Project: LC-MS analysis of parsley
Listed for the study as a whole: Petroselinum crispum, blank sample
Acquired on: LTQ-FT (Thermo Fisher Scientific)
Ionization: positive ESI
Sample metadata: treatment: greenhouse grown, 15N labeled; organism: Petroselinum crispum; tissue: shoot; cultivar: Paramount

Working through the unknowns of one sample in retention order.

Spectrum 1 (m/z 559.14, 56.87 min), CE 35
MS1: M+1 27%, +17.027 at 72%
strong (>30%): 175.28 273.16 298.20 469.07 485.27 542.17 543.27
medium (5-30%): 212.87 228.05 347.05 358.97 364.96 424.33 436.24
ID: Tentative composition C27H27O13+. This scan alone may not settle the call.

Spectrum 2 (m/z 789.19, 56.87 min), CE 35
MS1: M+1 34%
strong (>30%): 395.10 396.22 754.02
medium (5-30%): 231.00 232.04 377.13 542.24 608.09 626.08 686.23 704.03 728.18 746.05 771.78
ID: Tentative composition C36H37O20+. This scan alone may not settle the call.

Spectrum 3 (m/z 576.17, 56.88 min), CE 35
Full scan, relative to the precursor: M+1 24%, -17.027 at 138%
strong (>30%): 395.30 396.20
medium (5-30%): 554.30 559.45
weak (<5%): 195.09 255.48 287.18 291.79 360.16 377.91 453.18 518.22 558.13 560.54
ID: Tentative composition C27H30NO13+. Another ion of the same compound would help confirm this.

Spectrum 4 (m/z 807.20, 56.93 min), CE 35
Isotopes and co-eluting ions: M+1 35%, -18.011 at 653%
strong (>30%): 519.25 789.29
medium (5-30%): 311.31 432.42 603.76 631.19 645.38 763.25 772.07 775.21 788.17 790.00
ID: Tentative composition C36H39O21+. Another ion of the same compound would help confirm this.

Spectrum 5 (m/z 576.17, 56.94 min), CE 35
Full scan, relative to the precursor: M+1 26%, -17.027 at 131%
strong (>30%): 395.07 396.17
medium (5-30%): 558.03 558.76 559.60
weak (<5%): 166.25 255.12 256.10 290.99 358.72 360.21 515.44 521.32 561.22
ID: Tentative composition C27H30NO13+. Another ion of the same compound would help confirm this.

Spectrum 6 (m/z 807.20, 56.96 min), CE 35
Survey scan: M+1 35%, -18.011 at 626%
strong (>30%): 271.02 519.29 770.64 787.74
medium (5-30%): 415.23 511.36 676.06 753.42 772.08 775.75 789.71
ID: Tentative composition C36H39O21+. Another ion of the same compound would help confirm this.

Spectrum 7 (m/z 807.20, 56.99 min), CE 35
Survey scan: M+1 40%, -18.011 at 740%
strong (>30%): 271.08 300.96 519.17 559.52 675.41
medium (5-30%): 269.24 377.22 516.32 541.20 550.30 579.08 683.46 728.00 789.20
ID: Tentative composition C36H39O21+. Another ion of the same compound would help confirm this.

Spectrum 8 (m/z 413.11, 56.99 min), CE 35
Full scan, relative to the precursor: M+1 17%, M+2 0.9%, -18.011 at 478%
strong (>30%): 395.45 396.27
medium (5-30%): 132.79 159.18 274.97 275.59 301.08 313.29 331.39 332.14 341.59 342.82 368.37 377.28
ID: The ion is C18H21O11+. Another ion of the same compound would help confirm this.

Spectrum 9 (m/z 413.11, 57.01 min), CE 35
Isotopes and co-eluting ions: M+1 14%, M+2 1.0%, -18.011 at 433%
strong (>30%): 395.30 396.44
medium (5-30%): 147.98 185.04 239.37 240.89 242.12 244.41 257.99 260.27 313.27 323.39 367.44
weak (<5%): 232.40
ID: The ion is C18H21O11+. Another ion of the same compound would help confirm this.

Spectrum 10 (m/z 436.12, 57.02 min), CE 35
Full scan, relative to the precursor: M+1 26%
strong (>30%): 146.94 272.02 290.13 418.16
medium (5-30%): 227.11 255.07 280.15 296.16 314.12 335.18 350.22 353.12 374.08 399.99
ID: The ion is C20H22NO10+. Another ion of the same compound would help confirm this.

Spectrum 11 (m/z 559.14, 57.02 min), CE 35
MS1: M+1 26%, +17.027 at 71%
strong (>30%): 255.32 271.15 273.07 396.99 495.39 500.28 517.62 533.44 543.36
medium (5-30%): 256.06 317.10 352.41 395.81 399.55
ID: Tentative composition C27H27O13+. This scan alone may not settle the call.

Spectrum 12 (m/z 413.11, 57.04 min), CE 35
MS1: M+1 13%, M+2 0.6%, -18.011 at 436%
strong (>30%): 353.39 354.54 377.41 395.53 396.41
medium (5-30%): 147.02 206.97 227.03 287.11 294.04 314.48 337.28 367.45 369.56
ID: The ion is C18H21O11+. Another ion of the same compound would help confirm this.

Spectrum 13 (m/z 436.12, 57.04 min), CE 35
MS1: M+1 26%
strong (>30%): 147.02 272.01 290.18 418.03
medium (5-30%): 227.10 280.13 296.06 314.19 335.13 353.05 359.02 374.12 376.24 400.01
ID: The ion is C20H22NO10+. Another ion of the same compound would help confirm this.

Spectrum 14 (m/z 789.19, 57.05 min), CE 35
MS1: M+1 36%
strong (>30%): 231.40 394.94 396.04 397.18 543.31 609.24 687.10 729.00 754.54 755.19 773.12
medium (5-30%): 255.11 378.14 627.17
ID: Tentative composition C36H37O20+. This scan alone may not settle the call.

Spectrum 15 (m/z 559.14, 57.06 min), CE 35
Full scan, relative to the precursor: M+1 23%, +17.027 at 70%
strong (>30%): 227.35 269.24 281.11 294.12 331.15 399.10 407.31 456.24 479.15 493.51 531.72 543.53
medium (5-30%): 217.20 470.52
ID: Tentative composition C27H27O13+. This scan alone may not settle the call.

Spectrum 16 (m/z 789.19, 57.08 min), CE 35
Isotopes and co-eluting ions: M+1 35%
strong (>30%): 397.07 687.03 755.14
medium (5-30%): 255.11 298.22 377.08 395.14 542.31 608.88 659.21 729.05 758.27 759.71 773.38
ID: Tentative composition C36H37O20+. This scan alone may not settle the call.

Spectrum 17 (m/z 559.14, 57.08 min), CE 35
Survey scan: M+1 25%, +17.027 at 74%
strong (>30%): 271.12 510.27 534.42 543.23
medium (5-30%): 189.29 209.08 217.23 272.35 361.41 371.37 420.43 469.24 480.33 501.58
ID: Tentative composition C27H27O13+. This scan alone may not settle the call.

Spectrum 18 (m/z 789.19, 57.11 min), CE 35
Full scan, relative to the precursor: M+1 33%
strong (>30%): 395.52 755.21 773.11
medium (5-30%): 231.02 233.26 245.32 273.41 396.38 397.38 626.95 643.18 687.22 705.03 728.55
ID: Tentative composition C36H37O20+. This scan alone may not settle the call.

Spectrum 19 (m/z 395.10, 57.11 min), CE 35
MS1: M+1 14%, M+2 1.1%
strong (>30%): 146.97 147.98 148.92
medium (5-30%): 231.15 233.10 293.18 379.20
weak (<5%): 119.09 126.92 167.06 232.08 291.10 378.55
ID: The ion is C18H19O10+. This scan alone may not settle the call.

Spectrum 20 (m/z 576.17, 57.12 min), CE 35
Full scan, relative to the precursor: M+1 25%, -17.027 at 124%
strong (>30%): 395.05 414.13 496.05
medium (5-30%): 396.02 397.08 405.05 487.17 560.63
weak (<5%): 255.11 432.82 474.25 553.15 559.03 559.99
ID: Tentative composition C27H30NO13+. Another ion of the same compound would help confirm this.

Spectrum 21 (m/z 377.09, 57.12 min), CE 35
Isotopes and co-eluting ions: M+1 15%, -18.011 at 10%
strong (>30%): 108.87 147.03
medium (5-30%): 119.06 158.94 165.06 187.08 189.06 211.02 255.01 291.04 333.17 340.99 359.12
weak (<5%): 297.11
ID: The ion is C18H17O9+. Another ion of the same compound would help confirm this.

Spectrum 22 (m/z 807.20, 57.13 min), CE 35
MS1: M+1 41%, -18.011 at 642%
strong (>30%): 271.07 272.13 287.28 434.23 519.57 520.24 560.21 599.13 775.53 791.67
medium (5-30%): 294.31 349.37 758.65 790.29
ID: Tentative composition C36H39O21+. Another ion of the same compound would help confirm this.

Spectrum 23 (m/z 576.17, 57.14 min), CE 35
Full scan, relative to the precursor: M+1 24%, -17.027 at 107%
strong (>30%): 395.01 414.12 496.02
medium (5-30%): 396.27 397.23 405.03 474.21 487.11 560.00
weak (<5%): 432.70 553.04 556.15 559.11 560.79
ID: Tentative composition C27H30NO13+. Another ion of the same compound would help confirm this.

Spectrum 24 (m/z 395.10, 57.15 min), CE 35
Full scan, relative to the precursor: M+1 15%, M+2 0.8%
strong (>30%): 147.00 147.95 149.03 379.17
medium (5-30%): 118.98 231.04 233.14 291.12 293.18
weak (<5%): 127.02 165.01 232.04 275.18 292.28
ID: The ion is C18H19O10+. This scan alone may not settle the call.

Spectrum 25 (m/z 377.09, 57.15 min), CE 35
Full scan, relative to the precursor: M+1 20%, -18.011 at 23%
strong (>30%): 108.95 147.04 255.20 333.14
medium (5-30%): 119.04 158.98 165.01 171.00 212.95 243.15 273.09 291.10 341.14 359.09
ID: The ion is C18H17O9+. Another ion of the same compound would help confirm this.

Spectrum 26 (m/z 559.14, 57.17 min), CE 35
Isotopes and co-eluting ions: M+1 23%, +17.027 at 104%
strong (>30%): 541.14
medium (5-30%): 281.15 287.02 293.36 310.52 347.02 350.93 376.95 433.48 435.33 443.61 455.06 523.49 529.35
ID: Tentative composition C27H27O13+. This scan alone may not settle the call.

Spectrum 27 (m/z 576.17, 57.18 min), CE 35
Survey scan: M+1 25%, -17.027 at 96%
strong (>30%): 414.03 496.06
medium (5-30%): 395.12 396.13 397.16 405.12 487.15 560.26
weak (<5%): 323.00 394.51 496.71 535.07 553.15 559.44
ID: Tentative composition C27H30NO13+. Another ion of the same compound would help confirm this.

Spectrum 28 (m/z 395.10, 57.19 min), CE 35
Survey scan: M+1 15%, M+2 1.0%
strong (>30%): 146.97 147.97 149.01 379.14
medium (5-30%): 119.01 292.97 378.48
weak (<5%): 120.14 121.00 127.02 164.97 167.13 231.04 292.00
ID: The ion is C18H19O10+. This scan alone may not settle the call.

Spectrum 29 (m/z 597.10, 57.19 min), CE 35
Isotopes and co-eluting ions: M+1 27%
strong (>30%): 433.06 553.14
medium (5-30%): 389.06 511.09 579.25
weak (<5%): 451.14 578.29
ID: Tentative composition C27H26KO13+. Another ion of the same compound would help confirm this.
